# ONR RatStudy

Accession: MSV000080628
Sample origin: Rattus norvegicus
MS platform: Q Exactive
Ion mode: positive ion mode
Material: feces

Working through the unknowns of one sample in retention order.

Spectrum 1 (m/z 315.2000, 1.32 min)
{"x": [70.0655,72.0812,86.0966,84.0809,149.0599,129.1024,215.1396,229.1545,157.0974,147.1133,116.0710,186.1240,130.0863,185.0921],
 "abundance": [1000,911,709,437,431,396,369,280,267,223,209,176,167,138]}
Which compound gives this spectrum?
Fragments with one fitting formula: 116.0710 C5H10NO2+, 86.0966 C5H12N+, 84.0809 C5H10N+, 72.0812 C4H10N+, 70.0655 C4H8N+. Commonly read as 86.0966 (leucine or isoleucine immonium), 84.0809 (lysine or pipecolate immonium), 70.0655 (proline immonium), though other structures fit.

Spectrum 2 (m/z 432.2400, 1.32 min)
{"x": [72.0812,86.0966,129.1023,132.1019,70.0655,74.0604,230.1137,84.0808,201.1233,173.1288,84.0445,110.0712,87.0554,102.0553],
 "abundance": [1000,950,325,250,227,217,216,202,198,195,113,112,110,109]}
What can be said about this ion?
Fragments with one fitting formula: 102.0553 C4H8NO2+, 87.0554 C3H7N2O+, 86.0966 C5H12N+, 84.0808 C5H10N+, 84.0445 C4H6NO+, 74.0604 C3H8NO+, 72.0812 C4H10N+, 70.0655 C4H8N+. Commonly read as 86.0966 (leucine or isoleucine immonium), 84.0808 (lysine or pipecolate immonium), 70.0655 (proline immonium), though other structures fit.

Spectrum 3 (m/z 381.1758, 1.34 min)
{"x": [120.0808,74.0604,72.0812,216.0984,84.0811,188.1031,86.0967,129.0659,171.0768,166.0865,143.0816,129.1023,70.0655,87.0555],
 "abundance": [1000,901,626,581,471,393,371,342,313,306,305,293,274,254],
 "annotation": ["C8H10N+","C3H8NO+","C4H10N+","C8H14N3O4+","C5H10N+","C7H14N3O3+","C5H12N+","C5H9N2O2+","C7H11N2O3+","C9H12NO2+","C6H11N2O2+","C6H13N2O+","C4H8N+","C3H7N2O+"]}
What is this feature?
[M+H]+ of C17H24N4O6; probably Asn-Thr-Phe, CC(O)C(NC(=O)C(N)CC(N)=O)C(=O)NC(Cc1ccccc1)C(=O)O or a near isomer. Class: Polypeptides.
Candidates for C17H24N4O6 [M+H]+, with the chance of each: Asn-Thr-Phe, CC(O)C(NC(=O)C(N)CC(N)=O)C(=O)NC(Cc1ccccc1)C(=O)O, p=0.73; not listed, p=0.27

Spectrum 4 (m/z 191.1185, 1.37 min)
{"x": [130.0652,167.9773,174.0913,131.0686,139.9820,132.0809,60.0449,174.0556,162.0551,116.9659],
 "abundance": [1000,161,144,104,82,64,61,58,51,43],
 "annotation": ["C9H8N+ indolylmethyl (quinolinium)","","C11H12NO+","","","C9H10N+ (piece *Cc1c[nH]c2ccccc12)","C2H6NO+","","",""]}
What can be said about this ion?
[M+H]+ of C11H14N2O, probably Tryptophanol, NC(CO)Cc1c[nH]c2ccccc12. Class: Indoles and derivatives.
Candidates for C11H14N2O [M+H]+, with the chance of each: Tryptophanol, NC(CO)Cc1c[nH]c2ccccc12, p=0.70; not listed, p=0.30

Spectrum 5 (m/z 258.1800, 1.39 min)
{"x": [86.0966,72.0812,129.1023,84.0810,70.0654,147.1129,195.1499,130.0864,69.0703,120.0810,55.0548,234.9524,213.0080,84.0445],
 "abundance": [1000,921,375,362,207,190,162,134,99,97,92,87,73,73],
 "annotation": ["C5H12N+","C4H10N+","C6H13N2O+","C5H10N+","C4H8N+","C6H15N2O2+","C11H19N2O+","C6H12NO2+","C5H9+","C8H10N+","C4H7+","","","C4H6NO+"]}
What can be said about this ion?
Tentative composition C12H24N3O3+. Another ion of the same compound would help confirm this.

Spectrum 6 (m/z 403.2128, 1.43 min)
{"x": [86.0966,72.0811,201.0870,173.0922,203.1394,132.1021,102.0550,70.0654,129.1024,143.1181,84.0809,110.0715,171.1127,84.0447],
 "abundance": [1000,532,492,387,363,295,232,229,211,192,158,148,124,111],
 "annotation": ["C5H12N+","C4H10N+","C9H12N3NaO+•","C8H12N3Na+•","","C6H14NO2+","C4H8NO2+","C4H8N+","C6H13N2O+","C7H15N2O+","C5H10N+","C5H8N3+","C8H15N2O2+","C4H6NO+"]}
Which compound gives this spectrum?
[2M+Na]+ of C11H14N2O; best candidate, uncertain: Tryptophanol, NC(CO)Cc1c[nH]c2ccccc12. Another ion of the same compound would help confirm this.

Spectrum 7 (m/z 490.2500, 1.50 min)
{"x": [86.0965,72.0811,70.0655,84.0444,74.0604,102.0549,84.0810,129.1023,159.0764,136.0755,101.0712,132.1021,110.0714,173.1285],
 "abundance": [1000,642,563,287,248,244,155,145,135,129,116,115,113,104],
 "annotation": ["C5H12N+","C4H10N+","C4H8N+","C4H6NO+","C3H8NO+","C4H8NO2+","C5H10N+","C6H13N2O+","C6H11N2O3+","C8H10NO+","C4H9N2O+","C6H14NO2+","C5H8N3+","C8H17N2O2+"]}
What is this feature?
Tentative composition C20H36N5O9+.

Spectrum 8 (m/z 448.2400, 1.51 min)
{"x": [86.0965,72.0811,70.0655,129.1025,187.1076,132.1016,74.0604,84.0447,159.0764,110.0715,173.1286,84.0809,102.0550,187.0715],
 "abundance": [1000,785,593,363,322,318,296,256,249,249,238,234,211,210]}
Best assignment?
Fragments with one fitting formula: 159.0764 C6H11N2O3+, 102.0550 C4H8NO2+, 86.0965 C5H12N+, 84.0809 C5H10N+, 84.0447 C4H6NO+, 74.0604 C3H8NO+, 72.0811 C4H10N+, 70.0655 C4H8N+. Commonly read as 86.0965 (leucine or isoleucine immonium), 84.0809 (lysine or pipecolate immonium), 84.0447 (glutamate or glutamine fragment), though other structures fit.

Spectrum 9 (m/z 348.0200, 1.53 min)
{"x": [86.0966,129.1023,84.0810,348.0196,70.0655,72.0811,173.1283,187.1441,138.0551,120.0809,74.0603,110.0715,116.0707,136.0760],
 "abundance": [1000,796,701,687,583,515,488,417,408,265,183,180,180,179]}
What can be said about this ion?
Tentative composition C11H11N5NaO3S2+. Another ion of the same compound would help confirm this.

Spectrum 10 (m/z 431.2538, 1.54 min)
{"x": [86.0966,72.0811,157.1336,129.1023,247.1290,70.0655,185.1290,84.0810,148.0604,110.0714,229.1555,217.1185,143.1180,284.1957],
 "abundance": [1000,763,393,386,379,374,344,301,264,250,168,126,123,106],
 "annotation": ["C5H12N+","C4H10N+","C8H17N2O+","C6H13N2O+","C10H19N2O5+","C4H8N+","C9H17N2O2+","C5H10N+","C5H10NO4+","C5H8N3+","C11H21N2O3+","C9H17N2O4+","C7H15N2O+","C14H26N3O3+"]}
Which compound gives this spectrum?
Likely formula C19H34N4O7 ([M+H]+, ion C19H35N4O7+).

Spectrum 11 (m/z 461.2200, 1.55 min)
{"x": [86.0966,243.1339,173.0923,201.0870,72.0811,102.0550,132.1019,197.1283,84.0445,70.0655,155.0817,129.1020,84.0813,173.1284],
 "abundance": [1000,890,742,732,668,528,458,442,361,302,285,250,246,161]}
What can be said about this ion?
Fragments with one fitting formula: 102.0550 C4H8NO2+, 86.0966 C5H12N+, 84.0813 C5H10N+, 84.0445 C4H6NO+, 72.0811 C4H10N+, 70.0655 C4H8N+. Commonly read as 86.0966 (leucine or isoleucine immonium), 84.0813 (lysine or pipecolate immonium), 84.0445 (glutamate or glutamine fragment), though other structures fit.

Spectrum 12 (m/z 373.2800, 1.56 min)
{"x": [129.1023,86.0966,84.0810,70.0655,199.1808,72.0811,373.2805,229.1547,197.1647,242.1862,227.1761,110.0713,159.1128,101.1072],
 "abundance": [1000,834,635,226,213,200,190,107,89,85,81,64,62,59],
 "annotation": ["C6H13N2O+","C5H12N+","C5H10N+","C4H8N+","C11H23N2O+","C4H10N+","C18H37N4O4+ (precursor)","C11H21N2O3+","C11H21N2O+","C12H24N3O2+","C12H23N2O2+","C5H8N3+","C7H15N2O2+","C5H13N2+"]}
What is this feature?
Tentatively Lys-Ile-Leu, CCC(C)C(NC(=O)C(N)CCCCN)C(=O)NC(CC(C)C)C(=O)O or a related isomer (C18H36N4O4, [M+H]+). Class: Polypeptides.

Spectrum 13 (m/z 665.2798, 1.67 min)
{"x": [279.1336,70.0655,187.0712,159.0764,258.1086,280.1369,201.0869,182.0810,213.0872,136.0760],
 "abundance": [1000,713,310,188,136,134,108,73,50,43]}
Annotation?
Fragments with one fitting formula: 159.0764 C6H11N2O3+, 70.0655 C4H8N+. Commonly read as 70.0655 (proline immonium), though other structures fit.

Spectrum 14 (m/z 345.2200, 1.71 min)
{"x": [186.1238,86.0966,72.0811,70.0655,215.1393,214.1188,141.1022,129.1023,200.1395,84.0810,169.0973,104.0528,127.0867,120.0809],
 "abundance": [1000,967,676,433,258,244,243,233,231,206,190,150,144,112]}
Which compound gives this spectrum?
Fragments with one fitting formula: 120.0809 C8H10N+, 86.0966 C5H12N+, 84.0810 C5H10N+, 72.0811 C4H10N+, 70.0655 C4H8N+. Commonly read as 86.0966 (leucine or isoleucine immonium), 84.0810 (lysine or pipecolate immonium), 70.0655 (proline immonium), though other structures fit.

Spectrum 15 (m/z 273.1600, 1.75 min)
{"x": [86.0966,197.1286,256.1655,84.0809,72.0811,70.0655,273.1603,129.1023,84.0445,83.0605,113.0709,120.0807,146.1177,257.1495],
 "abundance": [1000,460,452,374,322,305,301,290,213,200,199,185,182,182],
 "annotation": ["C5H12N+","C10H17N2O2+","","C5H10N+","C4H10N+","C4H8N+","C16H21N2O2+ (precursor)","C6H13N2O+","C4H6NO+","C4H7N2+","C5H9N2O+","C8H10N+","C7H16NO2+",""]}
Which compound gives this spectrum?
Tentative composition C16H21N2O2+. This spectrum alone may not be enough to confirm it.

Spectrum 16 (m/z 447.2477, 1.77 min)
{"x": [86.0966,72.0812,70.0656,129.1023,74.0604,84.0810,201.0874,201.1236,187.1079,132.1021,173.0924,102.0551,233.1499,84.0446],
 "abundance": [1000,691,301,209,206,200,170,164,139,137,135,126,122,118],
 "annotation": ["C5H12N+","C4H10N+","C4H8N+","C6H13N2O+","C3H8NO+","C5H10N+","C8H13N2O4+","C9H17N2O3+","C8H15N2O3+","C6H14NO2+","C7H13N2O3+","C4H8NO2+","C10H21N2O4+","C4H6NO+"]}
Annotation?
Likely formula C19H34N4O8 ([M+H]+, ion C19H35N4O8+).

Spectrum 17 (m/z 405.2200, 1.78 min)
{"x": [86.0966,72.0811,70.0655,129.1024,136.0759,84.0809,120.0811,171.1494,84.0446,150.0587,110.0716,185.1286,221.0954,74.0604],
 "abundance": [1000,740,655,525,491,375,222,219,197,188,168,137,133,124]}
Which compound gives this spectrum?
Fragments with one fitting formula: 120.0811 C8H10N+, 86.0966 C5H12N+, 84.0809 C5H10N+, 84.0446 C4H6NO+, 74.0604 C3H8NO+, 72.0811 C4H10N+, 70.0655 C4H8N+. Commonly read as 120.0811 (phenylalanine immonium), 86.0966 (leucine or isoleucine immonium), 84.0809 (lysine or pipecolate immonium), though other structures fit. Formula candidates: C22H33N2O3S+ (score 0.19, explains 96%).

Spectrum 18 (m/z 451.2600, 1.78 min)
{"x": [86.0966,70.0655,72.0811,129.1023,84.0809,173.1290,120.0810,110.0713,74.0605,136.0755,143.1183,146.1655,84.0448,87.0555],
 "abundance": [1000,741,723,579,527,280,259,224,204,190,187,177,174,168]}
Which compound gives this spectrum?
Fragments with one fitting formula: 146.1655 C7H20N3+, 143.1183 C7H15N2O+, 120.0810 C8H10N+, 87.0555 C3H7N2O+, 86.0966 C5H12N+, 84.0809 C5H10N+, 84.0448 C4H6NO+, 74.0605 C3H8NO+, 72.0811 C4H10N+, 70.0655 C4H8N+. Commonly read as 120.0810 (phenylalanine immonium), 86.0966 (leucine or isoleucine immonium), 84.0809 (lysine or pipecolate immonium), though other structures fit.

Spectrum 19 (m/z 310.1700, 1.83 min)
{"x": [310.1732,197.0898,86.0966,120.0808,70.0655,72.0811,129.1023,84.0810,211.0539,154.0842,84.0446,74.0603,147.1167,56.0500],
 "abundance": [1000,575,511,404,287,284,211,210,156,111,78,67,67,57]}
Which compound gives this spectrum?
Fragments with one fitting formula: 120.0808 C8H10N+, 86.0966 C5H12N+, 84.0810 C5H10N+, 84.0446 C4H6NO+, 74.0603 C3H8NO+, 72.0811 C4H10N+, 70.0655 C4H8N+, 56.0500 C3H6N+. Commonly read as 120.0808 (phenylalanine immonium), 86.0966 (leucine or isoleucine immonium), 84.0810 (lysine or pipecolate immonium), though other structures fit.

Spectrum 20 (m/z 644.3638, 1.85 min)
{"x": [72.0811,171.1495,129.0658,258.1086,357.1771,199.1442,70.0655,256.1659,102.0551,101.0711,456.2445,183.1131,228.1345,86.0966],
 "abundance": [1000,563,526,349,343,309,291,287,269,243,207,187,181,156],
 "annotation": ["C4H10N+","C9H19N2O+","C5H9N2O2+","","","C10H19N2O2+","C4H8N+","C12H22N3O3+","C4H8NO2+","C4H9N2O+","","C9H15N2O2+","C10H18N3O3+","C5H12N+"]}
Which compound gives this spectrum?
Likely formula C28H49N7O10 ([M+H]+, ion C28H50N7O10+). Class: Carboxylic acids and derivatives.
Candidates for C28H49N7O10 [M+H]+, with the chance of each: CC(NC(=O)C(NC(=O)C(CCC(=O)O)NC(=O)C(C)NC(=O)CNC(=O)C(NC(=O)C(N)C(C)C)C(C)C)C(C)C)C(=O)O (in silico), p=0.10; not listed, p=0.90

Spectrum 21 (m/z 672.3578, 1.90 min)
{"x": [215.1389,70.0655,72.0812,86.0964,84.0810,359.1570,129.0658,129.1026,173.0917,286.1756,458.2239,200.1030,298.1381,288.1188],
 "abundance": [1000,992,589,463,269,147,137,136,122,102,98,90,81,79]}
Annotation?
Fragments with one fitting formula: 173.0917 C7H13N2O3+, 129.1026 C6H13N2O+, 129.0658 C5H9N2O2+, 86.0964 C5H12N+, 84.0810 C5H10N+, 72.0812 C4H10N+, 70.0655 C4H8N+. Commonly read as 86.0964 (leucine or isoleucine immonium), 84.0810 (lysine or pipecolate immonium), 70.0655 (proline immonium), though other structures fit.

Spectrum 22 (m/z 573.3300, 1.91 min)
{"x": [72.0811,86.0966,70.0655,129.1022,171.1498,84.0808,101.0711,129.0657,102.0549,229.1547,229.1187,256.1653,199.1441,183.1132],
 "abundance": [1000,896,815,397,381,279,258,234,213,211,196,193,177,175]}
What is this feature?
Fragments with one fitting formula: 171.1498 C9H19N2O+, 129.0657 C5H9N2O2+, 102.0549 C4H8NO2+, 101.0711 C4H9N2O+, 86.0966 C5H12N+, 84.0808 C5H10N+, 72.0811 C4H10N+, 70.0655 C4H8N+. Commonly read as 86.0966 (leucine or isoleucine immonium), 84.0808 (lysine or pipecolate immonium), 70.0655 (proline immonium), though other structures fit.

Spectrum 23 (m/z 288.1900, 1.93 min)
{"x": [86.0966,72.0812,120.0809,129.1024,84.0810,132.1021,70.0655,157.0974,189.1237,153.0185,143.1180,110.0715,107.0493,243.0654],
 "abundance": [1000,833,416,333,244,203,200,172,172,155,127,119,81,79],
 "annotation": ["C5H12N+","C4H10N+","C8H10N+","C6H13N2O+","C5H10N+","C6H14NO2+","C4H8N+","C7H13N2O2+","C8H17N2O3+","C7H5O4+","C7H15N2O+","C5H8N3+","C7H7O+",""]}
Annotation?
Likely formula C13H25N3O4 ([M+H]+, ion C13H26N3O4+).

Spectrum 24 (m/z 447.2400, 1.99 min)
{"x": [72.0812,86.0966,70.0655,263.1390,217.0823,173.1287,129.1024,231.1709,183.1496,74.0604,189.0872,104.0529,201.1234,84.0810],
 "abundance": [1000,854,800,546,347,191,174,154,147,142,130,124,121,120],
 "annotation": ["C4H10N+","C5H12N+","C4H8N+","C14H19N2O3+","","C8H17N2O2+","C6H13N2O+","C11H23N2O3+","C10H19N2O+","C3H8NO+","C7H13N2O4+","C4H10NS+","C9H17N2O3+","C5H10N+"]}
What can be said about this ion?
Tentative composition C18H35N6O5S+. This spectrum alone may not be enough to confirm it.

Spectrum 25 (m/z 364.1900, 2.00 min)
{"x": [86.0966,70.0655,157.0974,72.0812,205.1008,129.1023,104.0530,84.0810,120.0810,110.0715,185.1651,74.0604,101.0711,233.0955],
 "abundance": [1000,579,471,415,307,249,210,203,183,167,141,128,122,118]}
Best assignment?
Fragments with one fitting formula: 120.0810 C8H10N+, 101.0711 C4H9N2O+, 86.0966 C5H12N+, 84.0810 C5H10N+, 74.0604 C3H8NO+, 72.0812 C4H10N+, 70.0655 C4H8N+. Commonly read as 120.0810 (phenylalanine immonium), 86.0966 (leucine or isoleucine immonium), 84.0810 (lysine or pipecolate immonium), though other structures fit. Formula candidates: C15H30N3O5S+ (score 0.14, explains 97%).

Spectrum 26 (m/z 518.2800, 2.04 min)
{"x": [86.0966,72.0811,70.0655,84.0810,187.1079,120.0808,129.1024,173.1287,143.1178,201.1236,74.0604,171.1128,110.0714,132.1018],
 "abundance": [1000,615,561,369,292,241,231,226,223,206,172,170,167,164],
 "annotation": ["C5H12N+","C4H10N+","C4H8N+","C5H10N+","C8H15N2O3+","C8H10N+","C6H13N2O+","C8H17N2O2+","C7H15N2O+","C9H17N2O3+","C3H8NO+","C8H15N2O2+","C5H8N3+","C6H14NO2+"]}
Best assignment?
Likely formula C22H39N5O9 ([M+H]+, ion C22H40N5O9+). This scan alone may not settle the call.

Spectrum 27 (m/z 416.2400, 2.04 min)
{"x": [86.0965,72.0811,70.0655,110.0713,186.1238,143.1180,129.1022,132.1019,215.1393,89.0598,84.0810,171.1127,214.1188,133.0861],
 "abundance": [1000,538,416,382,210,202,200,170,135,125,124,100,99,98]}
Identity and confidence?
Fragments with one fitting formula: 89.0598 C4H9O2+, 86.0965 C5H12N+, 84.0810 C5H10N+, 72.0811 C4H10N+, 70.0655 C4H8N+. Commonly read as 86.0965 (leucine or isoleucine immonium), 70.0655 (proline immonium), though other structures fit. Formula candidates: C19H34N3O7+ (score 0.15, explains 100%).

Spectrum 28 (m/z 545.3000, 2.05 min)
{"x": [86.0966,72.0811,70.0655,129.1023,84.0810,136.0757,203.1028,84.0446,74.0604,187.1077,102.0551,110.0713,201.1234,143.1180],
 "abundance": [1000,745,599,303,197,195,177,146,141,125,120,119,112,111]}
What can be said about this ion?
Fragments with one fitting formula: 102.0551 C4H8NO2+, 86.0966 C5H12N+, 84.0810 C5H10N+, 84.0446 C4H6NO+, 74.0604 C3H8NO+, 72.0811 C4H10N+, 70.0655 C4H8N+. Commonly read as 86.0966 (leucine or isoleucine immonium), 84.0810 (lysine or pipecolate immonium), 70.0655 (proline immonium), though other structures fit.

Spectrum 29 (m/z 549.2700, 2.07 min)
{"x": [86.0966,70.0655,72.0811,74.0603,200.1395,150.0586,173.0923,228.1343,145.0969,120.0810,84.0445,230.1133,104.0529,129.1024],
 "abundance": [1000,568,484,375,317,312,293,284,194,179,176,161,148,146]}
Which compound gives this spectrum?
Fragments with one fitting formula: 145.0969 C6H13N2O2+, 120.0810 C8H10N+, 86.0966 C5H12N+, 84.0445 C4H6NO+, 74.0603 C3H8NO+, 72.0811 C4H10N+, 70.0655 C4H8N+. Commonly read as 120.0810 (phenylalanine immonium), 86.0966 (leucine or isoleucine immonium), 84.0445 (glutamate or glutamine fragment), though other structures fit.
